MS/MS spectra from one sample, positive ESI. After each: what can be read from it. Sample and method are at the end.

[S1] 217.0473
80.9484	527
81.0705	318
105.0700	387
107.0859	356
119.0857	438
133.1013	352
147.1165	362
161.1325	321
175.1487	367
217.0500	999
Tentative composition C10H10NaO4+. A better scan would help confirm this. The spectrum may be mixed. RT 364 s. CE 40.

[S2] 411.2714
64.9781	132
97.0652	579	C6H9O+
109.0651	689	C7H9O+
215.2118	284
349.2365	150	C21H33O4+ loss of C2H6O2
351.2130	160
353.1942	193
379.2469	315	C22H35O5+ loss of CH4O
381.2268	117	C21H33O6+ loss of C2H6
393.2253	999
Tentative composition C23H39O6+. This ion alone may not settle the call. The spectrum may be mixed. RT 364 s. CE 40.

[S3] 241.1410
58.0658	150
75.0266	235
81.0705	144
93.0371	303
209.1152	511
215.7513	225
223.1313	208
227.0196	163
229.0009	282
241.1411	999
Likely formula C11H22O4 ([M+Na]+, ion C11H22NaO4+). The spectrum may be mixed. RT 364 s. CE 40.

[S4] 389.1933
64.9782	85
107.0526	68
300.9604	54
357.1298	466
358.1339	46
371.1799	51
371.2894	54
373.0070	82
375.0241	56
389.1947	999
Tentative composition C20H30NaO6+. The spectrum may be mixed. RT 364 s. CE 40.

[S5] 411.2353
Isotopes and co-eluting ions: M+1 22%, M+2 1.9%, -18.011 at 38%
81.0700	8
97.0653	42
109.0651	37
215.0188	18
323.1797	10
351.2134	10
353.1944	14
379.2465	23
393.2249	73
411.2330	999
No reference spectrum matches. Candidate ion formulas, none certain: C20H36NaO7+ (score 0.82, explains 69%); C17H35N2O9+ (score 0.18, explains 82%). The first would be C20H36O7 as [M+Na]+. If C20H36NaO7+: main product ions: 393.2249 C20H34NaO6+, 353.1944 C17H30NaO6+, 351.2134 C18H32NaO5+, 109.0651 C7H9O+, 97.0653 C6H9O+, 81.0700 C6H9+. Mass differences fit H2O to 393.2249. RT 363 s. CE 40.

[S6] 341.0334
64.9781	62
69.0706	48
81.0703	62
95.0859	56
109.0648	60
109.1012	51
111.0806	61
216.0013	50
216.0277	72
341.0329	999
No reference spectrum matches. Formula: undetermined. Small ions: 109.1012 C8H13+, 95.0859 C7H11+, 81.0703 C6H9+, 69.0706 C5H9+. The spectrum may be mixed. RT 363 s. CE 40.

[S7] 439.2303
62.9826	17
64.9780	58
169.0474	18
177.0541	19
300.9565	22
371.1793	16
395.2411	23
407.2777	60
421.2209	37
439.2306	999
Tentative composition C21H36NaO8+. A better scan would help confirm this. The spectrum may be mixed. RT 364 s. CE 40.

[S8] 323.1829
69.0705	100	C5H9+
81.0704	128	C6H9+
95.0859	116	C7H11+
109.0650	122	C7H9O+
109.1013	98	C8H13+
111.0807	82	C7H11O+
123.1168	77	C9H15+
291.1560	94	C15H24NaO4+ loss of CH4O
305.2472	105
323.1826	999	C16H28NaO5+ (precursor)
Tentative composition C16H28NaO5+. This ion alone may not settle the call. The spectrum may be mixed. RT 363 s. CE 40.

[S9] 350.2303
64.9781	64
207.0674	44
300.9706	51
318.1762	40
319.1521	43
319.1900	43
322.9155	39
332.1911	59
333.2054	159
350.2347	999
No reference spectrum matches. Formula: undetermined. Mass differences fit NH3 to 333.2054. The spectrum may be mixed. RT 364 s. CE 40.

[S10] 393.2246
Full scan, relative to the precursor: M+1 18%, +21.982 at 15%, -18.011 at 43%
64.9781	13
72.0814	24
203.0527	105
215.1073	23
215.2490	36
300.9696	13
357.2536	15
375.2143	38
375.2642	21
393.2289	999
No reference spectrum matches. Formula: undetermined. Mass differences fit H2O to 375.2143. Small ions: 72.0814 C4H10N+. RT 365 s. CE 40.

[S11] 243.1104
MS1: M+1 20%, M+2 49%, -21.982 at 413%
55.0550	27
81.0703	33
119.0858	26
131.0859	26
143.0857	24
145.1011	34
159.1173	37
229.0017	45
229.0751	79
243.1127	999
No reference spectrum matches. Formula: undetermined. Small ions: 145.1011 C11H13+, 143.0857 C11H11+, 131.0859 C10H11+, 119.0858 C9H11+, 81.0703 C6H9+, 55.0550 C4H7+. RT 364 s. CE 40.

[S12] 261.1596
62.9825	23
70.0657	19
81.0702	22	C6H9+ loss of C9H12N2O2
93.0701	19
95.0857	30	C7H11+ loss of C8H10N2O2
98.0968	520	C6H12N+ loss of C9H9NO2
99.1000	17
107.0854	24	C8H11+ loss of C7H10N2O2
114.0917	65	C6H12NO+ loss of C9H9NO
261.1617	999	C15H21N2O2+ (precursor)
Likely formula C15H20N2O2 ([M+H]+, ion C15H21N2O2+). The spectrum may be mixed. RT 364 s. CE 40.

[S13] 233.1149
91.0549	65	C7H7+ loss of C5H11NaO3
105.0702	77	C8H9+ loss of C4H9NaO3
119.0859	62	C9H11+ loss of C3H7NaO3
131.0854	68	C10H11+ loss of C2H7NaO3
145.1010	65	C11H13+ loss of CH5NaO3
159.1167	68	C12H15+ loss of H3NaO3
173.0968	63	C12H13O+ loss of H5NaO2
173.1330	119
216.8815	115
233.1158	999	C12H18NaO3+ (precursor)
Likely formula C12H18O3 ([M+Na]+, ion C12H18NaO3+). The spectrum may be mixed. RT 364 s. CE 40.

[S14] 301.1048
95.0494	126	C6H7O+
119.0855	114	C9H11+ loss of C6H7NaO5
153.0697	188	C12H9+ loss of C3H9NaO5
181.0647	259	C13H9O+ loss of C2H9NaO4
213.0909	165	C14H13O2+ loss of CH5NaO3
241.0862	205	C15H13O3+ loss of H5NaO2
258.0518	153	C12H11NaO5+•
273.1109	133	C14H18NaO4+ loss of CO
286.0471	197
301.1047	999	C15H18NaO5+ (precursor)
Tentative composition C15H18NaO5+. A better scan would help confirm this. The spectrum may be mixed. RT 363 s. CE 40.

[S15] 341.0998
64.9781	80
81.0705	133	C6H9+
95.0859	118	C7H11+
107.0859	70	C8H11+
109.0651	129	C7H9O+
111.0807	103	C7H11O+
142.9390	94
214.9486	213
214.9745	81
341.0996	999	C17H18NaO6+ (precursor)
Likely formula C17H18O6 ([M+Na]+, ion C17H18NaO6+). The spectrum may be mixed. RT 363 s. CE 40.

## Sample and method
Organism: Triticum aestivum
Mass spectrometer: Thermo Q Exactive HF-X Orbitrap
This injection: method: positive polarity, C18; material: grain; extract: 80% methanol; strain: Zhengmai 7698; cultivar: ZM7698; chromatography: Reversed phase; Thermo Hypersil GOLD C18 (100 x 2.1mm, 1.9um)
Data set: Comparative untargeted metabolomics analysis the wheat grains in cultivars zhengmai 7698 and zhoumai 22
